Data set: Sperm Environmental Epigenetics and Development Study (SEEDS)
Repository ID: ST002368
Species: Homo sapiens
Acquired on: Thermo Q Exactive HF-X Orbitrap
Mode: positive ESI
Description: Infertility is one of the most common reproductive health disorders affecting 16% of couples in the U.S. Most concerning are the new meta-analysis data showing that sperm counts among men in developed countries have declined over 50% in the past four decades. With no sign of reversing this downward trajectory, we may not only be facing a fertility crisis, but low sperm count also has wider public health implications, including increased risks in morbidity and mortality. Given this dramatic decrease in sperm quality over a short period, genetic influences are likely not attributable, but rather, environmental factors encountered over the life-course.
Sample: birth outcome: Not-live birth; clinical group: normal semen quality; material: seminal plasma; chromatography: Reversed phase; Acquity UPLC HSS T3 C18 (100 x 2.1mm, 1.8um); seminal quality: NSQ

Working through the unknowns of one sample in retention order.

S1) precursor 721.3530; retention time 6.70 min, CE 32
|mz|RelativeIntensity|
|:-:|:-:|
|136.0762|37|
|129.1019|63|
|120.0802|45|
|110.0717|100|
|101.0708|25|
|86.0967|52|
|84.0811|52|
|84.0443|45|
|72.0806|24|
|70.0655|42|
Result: Fragments with one fitting formula: 136.0762 C8H10NO+, 110.0717 C5H8N3+, 101.0708 C4H9N2O+, 86.0967 C5H12N+, 84.0811 C5H10N+, 84.0443 C4H6NO+, 72.0806 C4H10N+, 70.0655 C4H8N+. Possible markers: 136.0762 (tyrosine immonium), 110.0717 (histidine immonium), 86.0967 (leucine or isoleucine immonium). The spectrum may be mixed.

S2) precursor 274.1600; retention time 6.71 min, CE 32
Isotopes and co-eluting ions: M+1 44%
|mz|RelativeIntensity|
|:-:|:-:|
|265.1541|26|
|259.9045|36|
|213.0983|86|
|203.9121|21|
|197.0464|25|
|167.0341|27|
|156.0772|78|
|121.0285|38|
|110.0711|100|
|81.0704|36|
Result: Fragments with one fitting formula: 156.0772 C6H10N3O2+, 110.0711 C5H8N3+, 81.0704 C6H9+. Possible markers: 110.0711 (histidine immonium).

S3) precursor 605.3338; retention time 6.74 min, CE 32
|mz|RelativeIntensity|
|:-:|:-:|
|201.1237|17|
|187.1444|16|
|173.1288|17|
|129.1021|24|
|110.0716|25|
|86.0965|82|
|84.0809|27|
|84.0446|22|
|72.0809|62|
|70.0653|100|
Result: Ranked ion formulas (unconfirmed): C34H45N4O6+ (score 0.14, explains 94%). Fragments with one fitting formula: 173.1288 C8H17N2O2+, 129.1021 C6H13N2O+, 110.0716 C5H8N3+, 86.0965 C5H12N+, 84.0809 C5H10N+, 84.0446 C4H6NO+, 72.0809 C4H10N+, 70.0653 C4H8N+. Possible markers: 110.0716 (histidine immonium), 86.0965 (leucine or isoleucine immonium), 84.0809 (lysine or pipecolate immonium). The spectrum may be mixed.

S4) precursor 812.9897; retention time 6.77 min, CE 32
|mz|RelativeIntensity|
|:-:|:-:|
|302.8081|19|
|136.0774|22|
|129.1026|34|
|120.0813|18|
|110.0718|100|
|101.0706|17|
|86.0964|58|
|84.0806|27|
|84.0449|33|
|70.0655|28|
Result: Fragments with one fitting formula: 129.1026 C6H13N2O+, 120.0813 C8H10N+, 101.0706 C4H9N2O+, 86.0964 C5H12N+, 84.0806 C5H10N+, 84.0449 C4H6NO+, 70.0655 C4H8N+. Possible markers: 120.0813 (phenylalanine immonium), 86.0964 (leucine or isoleucine immonium), 84.0806 (lysine or pipecolate immonium).

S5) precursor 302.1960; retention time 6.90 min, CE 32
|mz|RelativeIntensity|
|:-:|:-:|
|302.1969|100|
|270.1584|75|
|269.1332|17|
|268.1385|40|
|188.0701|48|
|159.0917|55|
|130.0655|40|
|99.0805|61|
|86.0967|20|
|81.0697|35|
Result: The ion is C15H28NO5+. A better scan would help confirm this. The spectrum may be mixed.

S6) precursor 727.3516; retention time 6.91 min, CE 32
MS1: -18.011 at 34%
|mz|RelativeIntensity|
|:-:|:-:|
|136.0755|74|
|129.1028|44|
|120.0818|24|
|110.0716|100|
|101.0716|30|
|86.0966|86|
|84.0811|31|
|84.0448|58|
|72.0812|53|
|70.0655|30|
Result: Fragments with one fitting formula: 136.0755 C8H10NO+, 129.1028 C6H13N2O+, 110.0716 C5H8N3+, 101.0716 C4H9N2O+, 86.0966 C5H12N+, 84.0811 C5H10N+, 84.0448 C4H6NO+, 72.0812 C4H10N+, 70.0655 C4H8N+. Possible markers: 136.0755 (tyrosine immonium), 110.0716 (histidine immonium), 86.0966 (leucine or isoleucine immonium).

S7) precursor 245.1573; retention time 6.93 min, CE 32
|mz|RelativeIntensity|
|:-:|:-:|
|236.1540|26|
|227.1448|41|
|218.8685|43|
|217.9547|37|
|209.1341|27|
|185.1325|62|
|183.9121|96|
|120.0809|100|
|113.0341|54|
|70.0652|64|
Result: Unassigned. The spectrum may be mixed.

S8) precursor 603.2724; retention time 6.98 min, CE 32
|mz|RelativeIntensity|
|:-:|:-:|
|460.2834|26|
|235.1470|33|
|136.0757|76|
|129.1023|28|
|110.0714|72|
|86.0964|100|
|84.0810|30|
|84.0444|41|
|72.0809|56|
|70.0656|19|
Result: Fragments with one fitting formula: 136.0757 C8H10NO+, 129.1023 C6H13N2O+, 110.0714 C5H8N3+, 86.0964 C5H12N+, 84.0810 C5H10N+, 84.0444 C4H6NO+, 72.0809 C4H10N+, 70.0656 C4H8N+. Possible markers: 136.0757 (tyrosine immonium), 110.0714 (histidine immonium), 86.0964 (leucine or isoleucine immonium). The spectrum may be mixed.

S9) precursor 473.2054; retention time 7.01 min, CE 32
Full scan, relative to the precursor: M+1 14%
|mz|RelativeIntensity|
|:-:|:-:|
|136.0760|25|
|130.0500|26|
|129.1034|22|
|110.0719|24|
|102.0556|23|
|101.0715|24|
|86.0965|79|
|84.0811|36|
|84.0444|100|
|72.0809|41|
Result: Fragments with one fitting formula: 136.0760 C8H10NO+, 130.0500 C5H8NO3+, 102.0556 C4H8NO2+, 101.0715 C4H9N2O+, 86.0965 C5H12N+, 84.0811 C5H10N+, 84.0444 C4H6NO+, 72.0809 C4H10N+. Possible markers: 136.0760 (tyrosine immonium), 86.0965 (leucine or isoleucine immonium), 84.0811 (lysine or pipecolate immonium).

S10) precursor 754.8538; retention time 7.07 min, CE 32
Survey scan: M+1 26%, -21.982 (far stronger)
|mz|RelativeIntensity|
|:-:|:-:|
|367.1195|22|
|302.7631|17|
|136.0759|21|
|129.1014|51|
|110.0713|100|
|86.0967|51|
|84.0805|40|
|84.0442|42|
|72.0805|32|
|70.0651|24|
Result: Fragments with one fitting formula: 136.0759 C8H10NO+, 110.0713 C5H8N3+, 86.0967 C5H12N+, 84.0805 C5H10N+, 84.0442 C4H6NO+, 72.0805 C4H10N+, 70.0651 C4H8N+. Possible markers: 136.0759 (tyrosine immonium), 110.0713 (histidine immonium), 86.0967 (leucine or isoleucine immonium).

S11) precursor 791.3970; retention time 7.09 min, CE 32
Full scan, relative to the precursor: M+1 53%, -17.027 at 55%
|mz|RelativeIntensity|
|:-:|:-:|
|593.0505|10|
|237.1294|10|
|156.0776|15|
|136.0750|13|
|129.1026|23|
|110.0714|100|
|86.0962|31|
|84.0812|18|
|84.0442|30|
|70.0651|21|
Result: Fragments with one fitting formula: 129.1026 C6H13N2O+, 110.0714 C5H8N3+, 86.0962 C5H12N+, 84.0812 C5H10N+, 84.0442 C4H6NO+, 70.0651 C4H8N+. Possible markers: 110.0714 (histidine immonium), 86.0962 (leucine or isoleucine immonium), 84.0812 (lysine or pipecolate immonium).

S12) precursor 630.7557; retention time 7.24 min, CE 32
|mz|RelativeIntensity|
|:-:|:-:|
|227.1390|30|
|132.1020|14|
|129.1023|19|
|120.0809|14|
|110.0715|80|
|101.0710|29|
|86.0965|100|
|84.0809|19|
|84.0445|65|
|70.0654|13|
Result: Fragments with one fitting formula: 132.1020 C6H14NO2+, 129.1023 C6H13N2O+, 120.0809 C8H10N+, 110.0715 C5H8N3+, 101.0710 C4H9N2O+, 86.0965 C5H12N+, 84.0809 C5H10N+, 84.0445 C4H6NO+, 70.0654 C4H8N+. Possible markers: 110.0715 (histidine immonium), 86.0965 (leucine or isoleucine immonium), 84.0809 (lysine or pipecolate immonium). The spectrum may be mixed.

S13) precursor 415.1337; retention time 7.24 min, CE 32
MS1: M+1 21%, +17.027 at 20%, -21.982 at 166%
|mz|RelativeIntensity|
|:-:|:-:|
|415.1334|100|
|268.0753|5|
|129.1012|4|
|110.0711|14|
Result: [M+Na]+ of C16H20N6O6; best candidate, uncertain: COC(=O)NC(C(=O)OC)C(O)Cc1c(C)nc2n(C)c3nc[nH]c3c(=O)n12. Another ion of the same compound would help confirm this.
Peaks:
  110.0711 = C5H8N3+
  415.1334 = precursor

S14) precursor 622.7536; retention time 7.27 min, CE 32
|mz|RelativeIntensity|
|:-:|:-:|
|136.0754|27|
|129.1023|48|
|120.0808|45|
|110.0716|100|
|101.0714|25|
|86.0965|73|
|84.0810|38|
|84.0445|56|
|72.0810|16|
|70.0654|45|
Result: Fragments with one fitting formula: 129.1023 C6H13N2O+, 120.0808 C8H10N+, 110.0716 C5H8N3+, 101.0714 C4H9N2O+, 86.0965 C5H12N+, 84.0810 C5H10N+, 84.0445 C4H6NO+, 72.0810 C4H10N+, 70.0654 C4H8N+. Possible markers: 120.0808 (phenylalanine immonium), 110.0716 (histidine immonium), 86.0965 (leucine or isoleucine immonium). The spectrum may be mixed.

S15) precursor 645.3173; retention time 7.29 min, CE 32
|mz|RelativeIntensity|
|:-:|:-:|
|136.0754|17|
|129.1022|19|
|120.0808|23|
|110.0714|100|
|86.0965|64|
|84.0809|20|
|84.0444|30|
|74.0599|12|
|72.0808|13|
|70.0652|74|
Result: Fragments with one fitting formula: 136.0754 C8H10NO+, 129.1022 C6H13N2O+, 120.0808 C8H10N+, 110.0714 C5H8N3+, 86.0965 C5H12N+, 84.0809 C5H10N+, 84.0444 C4H6NO+, 74.0599 C3H8NO+, 72.0808 C4H10N+, 70.0652 C4H8N+. Possible markers: 136.0754 (tyrosine immonium), 120.0808 (phenylalanine immonium), 110.0714 (histidine immonium). The spectrum may be mixed.
